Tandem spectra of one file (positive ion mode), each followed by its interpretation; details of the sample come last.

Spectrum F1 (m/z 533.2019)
167.0699 100 C9H11O3+
341.1374 35 C20H21O5+
187.0761 31 C12H11O2+
Call: Best ion formula, uncertain: C27H33O11+. Estimated probability 0.81.
Chance of each structure for C27H34O12 [M+H-H2O]+: Eucommin A, COc1cc(C2OCC3C(c4cc(OC)c(OC5OC(CO)C(O)C(O)C5O)c(OC)c4)OCC23)ccc1O (0.30); other (0.70)

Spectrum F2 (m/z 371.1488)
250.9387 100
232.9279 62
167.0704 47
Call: Best ion formula, uncertain: C21H23O6+. This ion alone may not settle the call. Much of the strong signal is not assigned to this ion.

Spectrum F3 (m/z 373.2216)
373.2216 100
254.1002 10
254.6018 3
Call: The ion is C19H33O7+. This scan alone may not settle the call.
